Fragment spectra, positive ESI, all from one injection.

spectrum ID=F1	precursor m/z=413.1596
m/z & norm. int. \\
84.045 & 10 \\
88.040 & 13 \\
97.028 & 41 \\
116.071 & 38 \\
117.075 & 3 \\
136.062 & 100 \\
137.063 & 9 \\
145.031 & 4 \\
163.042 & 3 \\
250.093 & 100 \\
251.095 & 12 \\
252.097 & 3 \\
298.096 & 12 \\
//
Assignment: [M]+ of C16H25N6O5S; best candidate, uncertain: COC(=O)C(N)CC[S+](C)CC1OC(n2cnc3c(N)ncnc32)C(O)C1O. Class: 5'-deoxyribonucleosides. (p = 0.56). Retention time: 0.3 min.
Ranked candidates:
- COC(=O)C(N)CC[S+](C)CC1OC(n2cnc3c(N)ncnc32)C(O)C1O as [M]+ (56%)
- CC[S+](CCC(N)C(=O)[O-])CC1OC(n2cnc3c(N)ncnc32)C(O)C1O as [M+H]+ (9%)
- C[S+](CCC(C)(N)C(=O)[O-])CC1OC(n2cnc3c(N)ncnc32)C(O)C1O as [M+H]+ (4%)
- not listed (31%)
Assigned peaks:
- 84.045 C4H6NO+
- 88.040 C3H6NO2+
- 97.028 C5H5O2+
- 116.071 C5H10NO2+
- 136.062 C5H6N5+
- 250.093 C10H12N5O3+ (loss of C6H13NO2S)
- 298.096 C11H16N5O3S+ (loss of C5H9NO2)

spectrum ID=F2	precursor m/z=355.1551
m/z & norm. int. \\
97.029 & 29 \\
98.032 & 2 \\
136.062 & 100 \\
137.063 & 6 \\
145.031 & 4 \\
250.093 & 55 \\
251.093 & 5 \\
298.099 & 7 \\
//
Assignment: [M]+ of C14H23N6O3S, probably S-Adenosylmethioninamine, C[S+](CCCN)CC1OC(n2cnc3c(N)ncnc32)C(O)C1O. Class: 5'-deoxyribonucleosides. (p = 0.80). Retention time: 0.4 min.
Ranked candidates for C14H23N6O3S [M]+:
- S-Adenosylmethioninamine, C[S+](CCCN)CC1OC(n2cnc3c(N)ncnc32)C(O)C1O (80%)
- not listed (20%)
Assigned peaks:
- 97.029 C5H5O2+
- 136.062 C5H6N5+ protonated adenine
- 145.031 C6H9O2S+
- 250.093 C10H12N5O3+ (piece *CC1OC(n2cnc3c(N)ncnc32)C(O)C1O)
- 251.093 C6H15N6O3S+ (loss of C8H8)

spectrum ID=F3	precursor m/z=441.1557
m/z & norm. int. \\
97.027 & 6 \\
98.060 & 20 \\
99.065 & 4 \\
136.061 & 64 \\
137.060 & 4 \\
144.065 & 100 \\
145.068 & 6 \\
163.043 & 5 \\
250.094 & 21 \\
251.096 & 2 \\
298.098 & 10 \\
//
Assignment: [M]+ of C17H25N6O6S; best candidate, uncertain: CC(=O)NC(CC[S+](C)CC1OC(n2cnc3c(N)ncnc32)C(O)C1O)C(=O)O. Class: 5'-deoxyribonucleosides. (p = 0.68). Retention time: 0.4 min.
Ranked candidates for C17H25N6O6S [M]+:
- CC(=O)NC(CC[S+](C)CC1OC(n2cnc3c(N)ncnc32)C(O)C1O)C(=O)O (68%)
- C[S+](CCCC(=O)NCC(=O)O)CC1OC(n2cnc3c(N)ncnc32)C(O)C1O (in silico) (3%)
- not listed (29%)
Assigned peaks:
- 98.060 C5H8NO+
- 144.065 C6H10NO3+
- 163.043 C6H11O3S+
- 250.094 C10H12N5O3+ (loss of C7H13NO3S)
- 298.098 C11H16N5O3S+ (loss of C6H9NO3)

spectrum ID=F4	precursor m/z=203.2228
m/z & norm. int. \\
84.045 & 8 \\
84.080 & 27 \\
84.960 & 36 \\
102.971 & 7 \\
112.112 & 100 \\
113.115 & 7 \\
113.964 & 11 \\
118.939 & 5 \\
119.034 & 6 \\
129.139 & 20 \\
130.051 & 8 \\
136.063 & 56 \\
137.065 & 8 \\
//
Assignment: Tentative composition C10H27N4+. The call may need more than this one scan. Much of the strong signal is not assigned to this ion. Retention time: 0.6 min.

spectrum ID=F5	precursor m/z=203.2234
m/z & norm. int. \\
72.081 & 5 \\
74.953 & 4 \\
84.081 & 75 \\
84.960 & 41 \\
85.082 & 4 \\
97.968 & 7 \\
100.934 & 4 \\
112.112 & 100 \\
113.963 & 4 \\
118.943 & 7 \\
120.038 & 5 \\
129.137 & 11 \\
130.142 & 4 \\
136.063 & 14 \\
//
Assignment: Tentative composition C10H27N4+. The call may need more than this one scan. Much of the strong signal is not assigned to this ion. Retention time: 0.7 min.

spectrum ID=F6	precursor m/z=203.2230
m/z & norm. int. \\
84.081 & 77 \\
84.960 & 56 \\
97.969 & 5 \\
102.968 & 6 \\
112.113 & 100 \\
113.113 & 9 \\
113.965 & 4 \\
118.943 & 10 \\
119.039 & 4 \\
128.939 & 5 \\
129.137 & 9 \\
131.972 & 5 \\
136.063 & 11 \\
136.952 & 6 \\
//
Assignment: Tentative composition C10H27N4+. The call may need more than this one scan. Much of the strong signal is not assigned to this ion. Retention time: 0.7 min.

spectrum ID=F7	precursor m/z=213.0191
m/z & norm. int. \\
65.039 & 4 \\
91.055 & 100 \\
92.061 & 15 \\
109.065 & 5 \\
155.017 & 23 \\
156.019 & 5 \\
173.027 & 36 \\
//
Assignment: Candidate ion formulas, none certain: C7H10NaO4S+ 0.13. Retention time: 1.5 min.

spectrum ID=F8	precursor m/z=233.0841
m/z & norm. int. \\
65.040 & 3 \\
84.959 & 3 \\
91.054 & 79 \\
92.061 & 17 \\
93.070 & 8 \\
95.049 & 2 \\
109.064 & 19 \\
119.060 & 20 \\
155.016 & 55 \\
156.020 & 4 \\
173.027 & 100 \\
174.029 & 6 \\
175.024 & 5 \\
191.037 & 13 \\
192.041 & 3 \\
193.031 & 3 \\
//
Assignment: Mass differences fit C3H6 to 191.037. Fragments with one fitting formula: 93.070 C7H9+, 91.054 C7H7+. Candidate ion formulas, none certain: C10H17O4S+ 0.42. Retention time: 1.5 min.

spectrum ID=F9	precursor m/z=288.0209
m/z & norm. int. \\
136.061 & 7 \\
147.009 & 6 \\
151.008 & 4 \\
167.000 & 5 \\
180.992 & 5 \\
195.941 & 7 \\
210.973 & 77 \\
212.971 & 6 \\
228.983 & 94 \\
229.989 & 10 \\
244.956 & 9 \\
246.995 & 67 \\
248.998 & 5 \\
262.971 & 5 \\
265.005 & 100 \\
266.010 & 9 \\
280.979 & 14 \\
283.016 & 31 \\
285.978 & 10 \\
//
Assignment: Reads as metal adduct ion. (p = 0.62). Retention time: 1.7 min.

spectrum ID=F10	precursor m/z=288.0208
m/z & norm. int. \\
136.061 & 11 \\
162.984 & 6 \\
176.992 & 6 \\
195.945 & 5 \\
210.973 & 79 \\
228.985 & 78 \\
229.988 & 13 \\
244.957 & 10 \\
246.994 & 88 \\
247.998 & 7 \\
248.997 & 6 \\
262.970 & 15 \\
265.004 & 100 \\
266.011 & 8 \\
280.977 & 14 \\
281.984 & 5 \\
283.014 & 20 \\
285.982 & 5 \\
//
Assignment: Reads as metal adduct ion. (p = 0.62). Retention time: 1.7 min.

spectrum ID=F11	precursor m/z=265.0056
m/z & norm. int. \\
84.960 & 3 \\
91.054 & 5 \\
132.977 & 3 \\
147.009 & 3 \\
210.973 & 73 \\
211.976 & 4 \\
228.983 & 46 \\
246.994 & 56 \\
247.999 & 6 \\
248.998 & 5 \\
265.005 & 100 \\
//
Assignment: Reads as inorganic or metal-containing ion. (p = 0.80). Retention time: 1.8 min.

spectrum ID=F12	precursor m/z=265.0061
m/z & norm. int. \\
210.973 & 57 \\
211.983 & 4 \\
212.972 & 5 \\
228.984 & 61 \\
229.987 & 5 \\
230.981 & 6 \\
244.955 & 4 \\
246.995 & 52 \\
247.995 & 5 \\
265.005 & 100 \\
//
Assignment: Reads as inorganic or metal-containing ion. (p = 0.80). Retention time: 2.0 min.

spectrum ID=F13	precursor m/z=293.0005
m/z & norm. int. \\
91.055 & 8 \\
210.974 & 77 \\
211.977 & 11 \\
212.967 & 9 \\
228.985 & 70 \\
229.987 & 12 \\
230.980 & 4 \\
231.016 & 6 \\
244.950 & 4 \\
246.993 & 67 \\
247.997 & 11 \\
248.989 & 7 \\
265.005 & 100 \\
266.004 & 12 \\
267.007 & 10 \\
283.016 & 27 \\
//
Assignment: Mass differences fit CO to 265.005, CH2O2 + H2O to 228.985. Candidate ion formulas, none certain: C7H9N4O5S2+ 0.20. Retention time: 2.0 min.

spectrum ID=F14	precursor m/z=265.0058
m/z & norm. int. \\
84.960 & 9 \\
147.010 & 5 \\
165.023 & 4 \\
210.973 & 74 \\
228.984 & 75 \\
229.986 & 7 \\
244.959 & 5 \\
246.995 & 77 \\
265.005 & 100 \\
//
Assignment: Reads as inorganic or metal-containing ion. (p = 0.80). Retention time: 2.1 min.

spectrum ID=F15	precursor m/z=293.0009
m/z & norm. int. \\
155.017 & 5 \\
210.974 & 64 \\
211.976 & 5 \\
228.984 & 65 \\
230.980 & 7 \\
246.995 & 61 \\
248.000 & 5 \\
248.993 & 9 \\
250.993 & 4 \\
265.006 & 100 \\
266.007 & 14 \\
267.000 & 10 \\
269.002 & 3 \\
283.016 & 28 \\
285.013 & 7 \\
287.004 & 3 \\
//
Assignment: Mass differences fit CO to 265.006, CH2O2 to 246.995. Retention time: 2.1 min.

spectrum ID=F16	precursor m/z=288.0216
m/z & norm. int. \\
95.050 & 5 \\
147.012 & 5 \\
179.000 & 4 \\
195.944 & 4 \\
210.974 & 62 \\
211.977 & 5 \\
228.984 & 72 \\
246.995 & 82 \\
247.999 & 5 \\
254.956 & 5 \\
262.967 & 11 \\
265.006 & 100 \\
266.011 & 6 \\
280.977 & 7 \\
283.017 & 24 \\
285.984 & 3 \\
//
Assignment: Reads as metal adduct ion. (p = 0.62). Retention time: 2.2 min.

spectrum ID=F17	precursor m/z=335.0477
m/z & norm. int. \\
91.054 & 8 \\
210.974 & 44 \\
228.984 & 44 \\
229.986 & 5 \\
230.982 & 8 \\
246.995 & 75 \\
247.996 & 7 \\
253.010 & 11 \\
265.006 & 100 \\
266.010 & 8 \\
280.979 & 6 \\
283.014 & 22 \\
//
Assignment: Candidate ion formulas, none certain: C10H15N4O5S2+ 0.12. Retention time: 2.3 min.

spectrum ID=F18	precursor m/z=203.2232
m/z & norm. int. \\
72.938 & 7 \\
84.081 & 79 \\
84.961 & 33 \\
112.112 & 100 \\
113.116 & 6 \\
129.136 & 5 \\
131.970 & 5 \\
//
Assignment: Ion formula C10H27N4+; adduct and structure open. Much of the strong signal is not assigned to this ion. Retention time: 2.7 min.

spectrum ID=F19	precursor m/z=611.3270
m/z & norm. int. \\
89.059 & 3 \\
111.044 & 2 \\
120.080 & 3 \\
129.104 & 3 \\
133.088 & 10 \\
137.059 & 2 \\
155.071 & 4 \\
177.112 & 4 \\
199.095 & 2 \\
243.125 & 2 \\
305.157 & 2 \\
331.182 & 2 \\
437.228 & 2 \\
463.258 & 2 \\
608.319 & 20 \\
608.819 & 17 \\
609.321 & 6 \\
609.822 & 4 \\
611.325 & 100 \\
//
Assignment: Tentative composition C32H44N5O7+. What was isolated is the M+1 isotope of that ion. Retention time: 4.4 min.

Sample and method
Organism listed for the study: Acinonyx jubatus
Instrument: maXis
Sample: method: C18 positive ESI maXis; material: denamarin
Data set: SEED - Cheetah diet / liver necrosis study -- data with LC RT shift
